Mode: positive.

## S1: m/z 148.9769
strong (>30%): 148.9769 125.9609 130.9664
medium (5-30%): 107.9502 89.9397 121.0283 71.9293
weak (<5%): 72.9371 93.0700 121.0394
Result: Likely inorganic or metal-containing ion. RT = 301 s

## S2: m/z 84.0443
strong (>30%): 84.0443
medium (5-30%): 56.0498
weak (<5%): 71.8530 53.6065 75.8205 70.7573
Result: Precursor loses CO to 56.0498. C4H6NO+; most likely C4H5NO as [M+H]+. No structure assigned. This scan alone may not settle the call. RT = 302 s

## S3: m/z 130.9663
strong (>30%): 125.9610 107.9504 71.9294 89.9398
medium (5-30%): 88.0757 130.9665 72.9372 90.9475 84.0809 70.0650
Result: Likely inorganic or metal-containing ion. RT = 304 s

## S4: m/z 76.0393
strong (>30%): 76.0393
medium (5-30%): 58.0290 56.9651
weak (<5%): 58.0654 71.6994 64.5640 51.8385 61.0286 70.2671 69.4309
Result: Precursor loses H2O to 58.0290. Tentatively Glycine, NCC(=O)O or a related isomer (C2H5NO2, [M+H]+). RT = 306 s

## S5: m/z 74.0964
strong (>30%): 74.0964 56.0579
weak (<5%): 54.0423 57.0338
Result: Ion formula C4H12N+; adduct and structure open. RT = 307 s

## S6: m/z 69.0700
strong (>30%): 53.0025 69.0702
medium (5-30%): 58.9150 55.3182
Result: Ion formula probably C5H9+. This scan alone may not settle the call. RT = 307 s

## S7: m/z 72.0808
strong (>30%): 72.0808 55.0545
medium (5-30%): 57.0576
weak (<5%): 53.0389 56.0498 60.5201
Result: Precursor loses NH3 to 55.0545. Ion formula C4H10N+; adduct and structure open. RT = 308 s

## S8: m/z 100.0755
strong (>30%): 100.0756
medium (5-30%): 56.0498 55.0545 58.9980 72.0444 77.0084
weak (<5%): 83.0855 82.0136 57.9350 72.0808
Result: Precursor loses CO to 72.0808, C2H4 to 72.0444, CH3NO to 55.0545. Fragment formulas: 72.0808 C4H10N+, 72.0444 C3H6NO+, 56.0498 C3H6N+, 55.0545 C4H7+. Ion formula C5H10NO+; adduct and structure open. RT = 308 s

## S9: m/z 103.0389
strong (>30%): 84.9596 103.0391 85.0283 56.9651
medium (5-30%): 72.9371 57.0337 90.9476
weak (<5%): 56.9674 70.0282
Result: Precursor loses H2O to 85.0283, CH2O2 to 57.0337. Assigned ions: 85.0283 C4H5O2+, 57.0337 C3H5O+. C4H7O3+; most likely C4H6O3 as [M+H]+. No structure assigned. Much of the strong signal is not assigned to this ion. RT = 308 s

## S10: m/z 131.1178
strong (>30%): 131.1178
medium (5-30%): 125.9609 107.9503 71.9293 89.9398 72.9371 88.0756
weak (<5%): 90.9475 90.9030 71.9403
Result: Ion formula C6H15N2O+; adduct and structure open. RT = 309 s

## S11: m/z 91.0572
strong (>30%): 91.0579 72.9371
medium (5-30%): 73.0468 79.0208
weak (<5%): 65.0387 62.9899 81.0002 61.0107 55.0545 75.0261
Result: Precursor loses H2O to 73.0468. RT = 310 s

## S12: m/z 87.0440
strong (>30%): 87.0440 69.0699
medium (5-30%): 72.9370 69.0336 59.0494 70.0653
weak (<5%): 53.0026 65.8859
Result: Assigned ions: 69.0336 C4H5O+, 59.0494 C3H7O+. C4H7O2+; most likely C4H6O2 as [M+H]+. No structure assigned. RT = 310 s

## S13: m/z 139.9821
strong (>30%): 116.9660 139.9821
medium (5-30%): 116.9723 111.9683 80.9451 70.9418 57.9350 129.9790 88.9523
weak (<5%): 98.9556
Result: Likely inorganic or metal-containing ion. RT = 312 s

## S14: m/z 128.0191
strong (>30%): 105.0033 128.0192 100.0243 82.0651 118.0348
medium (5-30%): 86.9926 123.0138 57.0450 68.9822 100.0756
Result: Probably not a sample metabolite as such: magnesium adduct ion, MgC3H6NO3+. RT = 312 s

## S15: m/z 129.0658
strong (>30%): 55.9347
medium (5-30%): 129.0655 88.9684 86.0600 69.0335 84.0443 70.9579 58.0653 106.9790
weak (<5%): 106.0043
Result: Precursor loses HNCO to 86.0600, CH3NO to 84.0443. Ion formula C5H9N2O2+; adduct and structure open. RT = 313 s

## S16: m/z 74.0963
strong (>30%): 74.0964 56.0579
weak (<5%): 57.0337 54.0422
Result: Ion formula C4H12N+; adduct and structure open. RT = 314 s

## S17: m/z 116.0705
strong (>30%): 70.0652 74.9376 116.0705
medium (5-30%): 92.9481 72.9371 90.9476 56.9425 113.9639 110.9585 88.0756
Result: Precursor loses CH2O2 to 70.0652. [M+H]+ of C5H9NO2, probably Proline, O=C(O)C1CCCN1. RT = 314 s

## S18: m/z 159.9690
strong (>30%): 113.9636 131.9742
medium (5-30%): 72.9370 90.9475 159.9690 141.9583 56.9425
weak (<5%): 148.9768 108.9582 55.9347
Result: Likely inorganic or metal-containing ion. RT = 315 s

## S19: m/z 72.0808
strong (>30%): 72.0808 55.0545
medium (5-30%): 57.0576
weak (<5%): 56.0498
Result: Precursor loses NH3 to 55.0545. Ion formula C4H10N+; adduct and structure open. RT = 315 s

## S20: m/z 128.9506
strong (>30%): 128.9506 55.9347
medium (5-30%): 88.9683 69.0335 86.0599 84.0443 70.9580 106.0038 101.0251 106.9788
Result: Probably not a sample metabolite as such: iron adduct ion, FeC2H3NO2+. RT = 315 s

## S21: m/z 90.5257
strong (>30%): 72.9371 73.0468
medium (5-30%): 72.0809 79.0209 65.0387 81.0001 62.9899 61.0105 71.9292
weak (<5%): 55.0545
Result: Not annotated. RT = 316 s

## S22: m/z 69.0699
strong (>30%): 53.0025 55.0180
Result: Ion formula probably C5H9+. This scan alone may not settle the call. RT = 317 s

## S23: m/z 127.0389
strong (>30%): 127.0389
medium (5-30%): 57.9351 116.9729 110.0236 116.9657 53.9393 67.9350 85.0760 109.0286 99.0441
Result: Precursor loses H2O to 109.0286, CO to 99.0441. Ion formula C6H7O3+; adduct and structure open. RT = 317 s

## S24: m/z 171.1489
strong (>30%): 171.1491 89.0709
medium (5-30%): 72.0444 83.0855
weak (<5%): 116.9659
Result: Main product ions: 89.0709 C3H9N2O+, 83.0855 C6H11+, 72.0444 C3H6NO+. C9H19N2O+; most likely C9H18N2O as [M+H]+. No structure assigned. RT = 317 s.
Chance of each structure for C9H18N2O [M+H]+: 0.28 3-Cyclohexyl-1,1-dimethylurea, CN(C)C(=O)NC1CCCCC1; 0.72 other

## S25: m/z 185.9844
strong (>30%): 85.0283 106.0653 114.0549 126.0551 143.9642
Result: Probably not a sample metabolite as such: iron adduct ion, FeC5H8NO3+. This scan alone may not settle the call. RT = 317 s

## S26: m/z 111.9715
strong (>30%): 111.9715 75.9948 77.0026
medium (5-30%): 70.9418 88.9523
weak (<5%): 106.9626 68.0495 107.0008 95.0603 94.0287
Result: Precursor loses HCl to 75.9948. RT = 318 s

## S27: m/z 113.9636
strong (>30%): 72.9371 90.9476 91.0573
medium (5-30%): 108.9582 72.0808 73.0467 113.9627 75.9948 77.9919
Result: Probably not a sample metabolite as such: iron adduct ion, FeC2H4NO+. RT = 320 s

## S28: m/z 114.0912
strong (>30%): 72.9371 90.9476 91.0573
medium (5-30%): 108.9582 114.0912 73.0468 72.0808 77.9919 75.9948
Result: Ion formula C6H12NO+; adduct and structure open. This ion alone may not settle the call. Much of the strong signal is not assigned to this ion. RT = 320 s

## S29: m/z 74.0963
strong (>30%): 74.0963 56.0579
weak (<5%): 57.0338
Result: Ion formula C4H12N+; adduct and structure open. RT = 321 s

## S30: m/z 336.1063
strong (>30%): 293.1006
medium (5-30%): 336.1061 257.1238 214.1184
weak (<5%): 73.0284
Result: Precursor loses HNCO to 293.1006. RT = 321 s

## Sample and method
Sample origin: Homo sapiens
This injection: method: LC-MS/MS positive, data-dependent MS2 setting IE0; material: serum
Study: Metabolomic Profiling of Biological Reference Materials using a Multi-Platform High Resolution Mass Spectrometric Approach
